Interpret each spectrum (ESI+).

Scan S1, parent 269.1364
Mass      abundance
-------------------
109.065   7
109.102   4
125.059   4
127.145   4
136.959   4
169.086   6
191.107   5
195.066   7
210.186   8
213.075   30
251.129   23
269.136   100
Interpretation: Tentative composition C12H22NaO5+. This ion alone may not settle the call. Retention time: 3.7 min.

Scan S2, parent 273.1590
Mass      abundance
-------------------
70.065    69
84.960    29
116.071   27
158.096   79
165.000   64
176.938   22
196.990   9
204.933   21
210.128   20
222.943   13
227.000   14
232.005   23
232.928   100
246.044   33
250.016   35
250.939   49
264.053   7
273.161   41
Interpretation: Low-mass fragments fit 158.096 C11H12N+, 116.071 C5H10NO2+, 70.065 C4H8N+. Formula: undetermined. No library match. Retention time: 3.7 min.

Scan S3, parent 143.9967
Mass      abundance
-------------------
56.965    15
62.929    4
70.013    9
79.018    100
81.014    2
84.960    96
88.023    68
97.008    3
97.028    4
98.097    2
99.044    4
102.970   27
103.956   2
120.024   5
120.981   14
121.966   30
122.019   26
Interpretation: Likely inorganic or metal-containing ion. This scan alone may not settle the call. Confidence 0.78. Retention time: 3.7 min.

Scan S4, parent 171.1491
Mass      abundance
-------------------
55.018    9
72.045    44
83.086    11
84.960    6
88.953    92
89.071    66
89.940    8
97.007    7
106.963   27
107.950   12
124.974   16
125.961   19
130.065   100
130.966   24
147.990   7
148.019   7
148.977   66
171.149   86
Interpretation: Ion C9H19N2O+, likely [M+H]+ of C9H18N2O; structure open. Much of the strong signal is not assigned to this ion. Retention time: 3.7 min.

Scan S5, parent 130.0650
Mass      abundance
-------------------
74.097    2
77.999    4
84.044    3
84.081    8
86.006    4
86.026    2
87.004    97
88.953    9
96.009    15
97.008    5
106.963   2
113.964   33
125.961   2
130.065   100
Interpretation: Tentative composition C9H8N+. Possibly formed in the source. Much of the strong signal is not assigned to this ion. Retention time: 3.7 min.

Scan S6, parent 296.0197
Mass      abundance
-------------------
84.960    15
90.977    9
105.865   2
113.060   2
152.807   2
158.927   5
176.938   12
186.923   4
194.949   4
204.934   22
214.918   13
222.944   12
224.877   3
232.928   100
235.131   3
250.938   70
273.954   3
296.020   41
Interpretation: Likely inorganic or metal-containing ion. Confidence 0.80. Retention time: 3.7 min.

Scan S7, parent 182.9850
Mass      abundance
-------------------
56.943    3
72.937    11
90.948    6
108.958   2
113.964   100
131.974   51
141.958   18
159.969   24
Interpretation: Likely inorganic or metal-containing ion. Confidence 0.80. Retention time: 3.8 min.

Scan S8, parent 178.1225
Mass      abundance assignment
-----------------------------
58.066    17        C3H8N+
59.073    2
60.002    1
73.029    1
84.960    1
88.021    8
89.060    2
90.947    2
91.054    12        C7H7+ (loss of C4H9NO)
119.049   53        C8H7O+ (loss of C3H9N)
128.951   2
131.974   2
146.961   2
154.075   1
155.843   1
155.975   5
172.952   2
178.123   100       precursor
Interpretation: Ion C11H16NO+, likely [M]+ of C11H16NO; structure open. This scan alone may not settle the call. Confidence 0.82. Retention time: 3.8 min.
Ranked candidates for C11H16NO [M]+: (2-formylphenyl)methyl-trimethylazanium, C[N+](C)(C)Cc1ccccc1C=O, p=31%; trimethyl(phenacyl)azanium, C[N+](C)(C)CC(=O)c1ccccc1, p=12%; (3-formylphenyl)methyl-trimethylazanium, C[N+](C)(C)Cc1cccc(C=O)c1, p=11%; (4-formylphenyl)methyl-trimethylazanium, C[N+](C)(C)Cc1ccc(C=O)cc1, p=9%; something else, p=37%

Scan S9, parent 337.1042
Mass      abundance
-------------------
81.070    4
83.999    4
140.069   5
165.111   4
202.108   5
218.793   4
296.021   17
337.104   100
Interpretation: Tentative composition C18H18NaO5+. This scan alone may not settle the call. Retention time: 3.8 min.

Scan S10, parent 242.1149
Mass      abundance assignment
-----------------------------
58.066    43        C3H8N+
74.095    6         C4H12N+
135.081   22        C9H11O+
159.969   10
181.086   100       C11H12NNa+•
182.089   37
242.116   89        precursor
Interpretation: Tentative composition C13H17NNaO2+. This ion alone may not settle the call. Confidence 0.85. Retention time: 3.8 min.

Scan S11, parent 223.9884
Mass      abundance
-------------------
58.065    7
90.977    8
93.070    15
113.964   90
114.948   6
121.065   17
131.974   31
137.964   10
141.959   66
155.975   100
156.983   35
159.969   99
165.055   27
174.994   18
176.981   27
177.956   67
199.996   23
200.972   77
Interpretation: Likely inorganic or metal-containing ion. Confidence 0.80. Retention time: 3.8 min.

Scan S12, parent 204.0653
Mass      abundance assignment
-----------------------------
60.045    27
84.960    6
85.028    2
128.950   2
139.982   12
144.044   100       C9H6NO+ (loss of C2H4O2)
145.048   3
163.002   7
187.098   2
189.078   9
Interpretation: Ion C11H10NO3+, likely [M+H]+ of C11H9NO3; structure open. Confidence 0.82. Retention time: 3.8 min.
Ranked candidates for C11H9NO3 [M+H]+: COC(=O)C(=O)c1c[nH]c2ccccc12, p=18%; something else, p=82%

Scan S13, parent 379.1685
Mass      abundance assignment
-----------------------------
200.832   3
202.123   100       C13H16NO+
203.126   5
216.138   20        C14H18NO+
217.147   20        C14H19NO+•
234.095   24        C13H16NOS+
235.098   4
248.747   3
262.254   3
349.085   3
363.138   7         C18H23N2O4S+ (loss of CH4)
379.169   13        precursor
Interpretation: Tentative composition C19H27N2O4S+. This scan alone may not settle the call. Confidence 0.88. Retention time: 3.8 min.
Ranked candidates for C19H28N2O5S [M+H-H2O]+: CC(C)(CO)C(O)C(=O)NCCC(=O)NCCSC(=O)Cc1ccccc1 (in silico), p=11%; something else, p=89%

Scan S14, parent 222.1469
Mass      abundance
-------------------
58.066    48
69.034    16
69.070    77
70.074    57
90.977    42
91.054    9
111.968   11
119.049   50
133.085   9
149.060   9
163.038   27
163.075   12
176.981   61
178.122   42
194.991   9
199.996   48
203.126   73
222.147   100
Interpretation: Tentative composition C11H21NNaO2+. This ion alone may not settle the call. Retention time: 3.8 min.

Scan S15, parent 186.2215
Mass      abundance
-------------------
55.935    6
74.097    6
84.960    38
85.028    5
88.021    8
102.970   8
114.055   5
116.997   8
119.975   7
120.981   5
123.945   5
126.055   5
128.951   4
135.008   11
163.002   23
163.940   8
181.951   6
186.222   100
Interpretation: Tentative composition C12H28N+. The call may need more than this one scan. Retention time: 3.8 min.

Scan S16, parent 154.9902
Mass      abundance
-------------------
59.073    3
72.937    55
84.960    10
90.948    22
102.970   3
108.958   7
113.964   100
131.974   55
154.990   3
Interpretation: Likely inorganic or metal-containing ion. Confidence 0.80. Retention time: 3.8 min.

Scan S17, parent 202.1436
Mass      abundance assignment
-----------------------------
114.128   100       C7H16N+ (loss of C3H4O3)
115.131   2
132.969   3
156.138   12        C9H18NO+ (loss of CH2O2)
160.133   13        C8H18NO2+ (loss of C2H2O)
Interpretation: [M+H]+ of C10H19NO3, probably N-Acetylaminooctanoic acid, CCCCCCC(NC(C)=O)C(=O)O. Likely class: Carboxylic acids and derivatives. Confidence 0.73. Retention time: 3.9 min.
Ranked candidates for C10H19NO3 [M+H]+: N-Acetylaminooctanoic acid, CCCCCCC(NC(C)=O)C(=O)O, p=73%; something else, p=27%

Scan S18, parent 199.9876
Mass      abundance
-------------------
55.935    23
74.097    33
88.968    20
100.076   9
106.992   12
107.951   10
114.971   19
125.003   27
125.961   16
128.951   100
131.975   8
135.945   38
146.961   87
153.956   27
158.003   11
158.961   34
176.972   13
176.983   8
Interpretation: Likely inorganic or metal-containing ion. Confidence 0.80. Retention time: 3.9 min.

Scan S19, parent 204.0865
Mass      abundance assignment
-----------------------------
52.056    4
60.045    100       C2H6NO+
84.960    25
85.029    7         C4H5O2+
113.964   12
123.117   6
126.055   6         C6H8NO2+ (loss of C2H6O3)
131.974   7
135.008   6
139.982   48
144.991   7
163.002   9
187.097   8
189.078   7
Interpretation: Tentative composition C8H14NO5+. The call may need more than this one scan. Confidence 0.82. Retention time: 3.9 min.
Ranked candidates: N-acetylglucosamine, CC(=O)NC1C(O)OC(CO)C(O)C1O as [M+H-H2O]+, p=28%; CC1=NC2C(O1)OC(CO)C(O)C2O as [M+H]+, p=4%; N-Acetyl-D-Mannosamine, CC(=O)NC(C=O)C(O)C(O)C(O)CO as [M+H-H2O]+, p=3%; something else, p=65%

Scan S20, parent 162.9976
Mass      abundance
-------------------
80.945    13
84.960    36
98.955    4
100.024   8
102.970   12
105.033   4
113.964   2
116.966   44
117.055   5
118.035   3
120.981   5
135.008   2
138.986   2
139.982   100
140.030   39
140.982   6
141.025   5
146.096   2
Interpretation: Likely inorganic or metal-containing ion. This scan alone may not settle the call. Confidence 0.78. Retention time: 3.9 min.

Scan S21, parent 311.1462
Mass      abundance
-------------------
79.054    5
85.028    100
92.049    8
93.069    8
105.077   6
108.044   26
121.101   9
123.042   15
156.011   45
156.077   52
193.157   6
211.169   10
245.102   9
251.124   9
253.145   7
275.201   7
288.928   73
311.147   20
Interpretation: The ion at 156.077 would be the monomer if this is a proton-bound dimer. Low-mass fragments fit 156.077 C6H10N3O2+, 121.101 C9H13+, 108.044 C6H6NO+, 93.069 C7H9+, 92.049 C6H6N+, 85.028 C4H5O2+, 79.054 C6H7+. Formula: undetermined. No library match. Retention time: 3.9 min.

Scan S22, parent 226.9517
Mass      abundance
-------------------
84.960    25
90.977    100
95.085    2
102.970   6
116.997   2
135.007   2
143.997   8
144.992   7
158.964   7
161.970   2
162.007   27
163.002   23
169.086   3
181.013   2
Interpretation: Reads as salt cluster ion (C3HO4F3Na3+). Confidence 0.94. Retention time: 3.9 min.

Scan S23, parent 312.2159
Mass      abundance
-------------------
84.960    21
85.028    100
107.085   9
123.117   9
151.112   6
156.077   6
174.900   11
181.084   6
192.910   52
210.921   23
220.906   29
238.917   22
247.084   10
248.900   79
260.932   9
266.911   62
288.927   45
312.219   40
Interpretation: Low-mass fragments fit 151.112 C10H15O+, 123.117 C9H15+, 107.085 C8H11+, 85.028 C4H5O2+. Formula: undetermined. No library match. Retention time: 3.9 min.

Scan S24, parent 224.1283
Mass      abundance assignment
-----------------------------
57.034    39        C3H5O+
93.070    14        C7H9+
108.081   100       C7H10N+
113.964   34
131.974   19
132.958   4
141.959   22
150.091   25        C9H12NO+ (loss of C3H6O2)
155.975   35
156.984   14
159.969   37
165.055   8         C9H9O3+ (loss of C3H9N)
168.102   87        C9H14NO2+ (loss of C3H4O)
174.993   8
177.956   29
199.996   3
200.972   29
224.128   51        precursor
Interpretation: Tentative composition C12H18NO3+. Confidence 0.89. Retention time: 4.0 min.

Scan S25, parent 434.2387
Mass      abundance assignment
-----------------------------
90.977    5
135.080   11        C9H11O+
181.086   100       C10H13O3+
182.090   7
220.935   4
237.149   39        C14H21O3+
238.152   2
Interpretation: Ion C20H36NO9+, likely [M+NH4]+ of C20H32O9; structure open. Confidence 0.74. Retention time: 4.0 min.
